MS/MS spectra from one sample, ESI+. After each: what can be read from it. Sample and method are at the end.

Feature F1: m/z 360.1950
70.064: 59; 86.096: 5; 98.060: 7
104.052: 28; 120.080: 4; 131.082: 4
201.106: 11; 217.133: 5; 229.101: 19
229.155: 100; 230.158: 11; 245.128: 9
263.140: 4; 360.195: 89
C16H30N3O4S+; most likely C16H29N3O4S as [M+H]+. No structure assigned. It comes off at 2.0 min.
Peak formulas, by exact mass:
70.064: C4H8N+
86.096: C5H12N+
98.060: C5H8NO+
104.052: C4H10NS+
131.082: C5H11N2O2+
201.106: C9H17N2OS+
217.133: C13H17N2O+
229.101: C10H17N2O2S+
229.155: C11H21N2O3+
245.128: C14H17N2O2+
360.195: C16H30N3O4S+ precursor
Ranked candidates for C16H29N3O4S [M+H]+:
Met-Pro-Ile, CCC(C)C(NC(=O)C1CCCN1C(=O)C(N)CCSC)C(=O)O, p=19%
Met-Pro-Leu, CSCCC(N)C(=O)N1CCCC1C(=O)NC(CC(C)C)C(=O)O, p=8%
Met-Ile-Pro, CCC(C)C(NC(=O)C(N)CCSC)C(=O)N1CCCC1C(=O)O, p=7%
Met-Leu-Pro, CSCCC(N)C(=O)NC(CC(C)C)C(=O)N1CCCC1C(=O)O, p=3%
none of these, p=63%

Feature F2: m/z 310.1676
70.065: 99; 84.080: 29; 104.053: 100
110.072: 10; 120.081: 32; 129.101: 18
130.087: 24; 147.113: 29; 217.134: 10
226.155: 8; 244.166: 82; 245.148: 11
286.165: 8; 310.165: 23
By mass alone: 84.080 C5H10N+, 70.065 C4H8N+. Often a marker: 84.080 (lysine or pipecolate immonium), 70.065 (proline immonium); isomers are possible. Tentative formulas, best first: C13H28NO5S+, score 0.22. It comes off at 2.0 min.

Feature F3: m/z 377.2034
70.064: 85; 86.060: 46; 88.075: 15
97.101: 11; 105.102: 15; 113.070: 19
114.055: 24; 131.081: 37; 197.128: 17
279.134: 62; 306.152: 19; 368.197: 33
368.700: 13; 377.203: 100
By mass alone: 114.055 C5H8NO2+, 105.102 C4H13N2O+, 97.101 C7H13+, 88.075 C4H10NO+, 86.060 C4H8NO+, 70.064 C4H8N+. Often a marker: 70.064 (proline immonium); isomers are possible. It comes off at 2.0 min.

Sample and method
Sample origin: Burkholderia
Acquired on: impact
Extract: solid-phase extraction
Time: 48 h
Medium: LB
Strain: Burkholderia multivorans ATCC 17616
Project: Burkholderia trimethoprim LB
Repository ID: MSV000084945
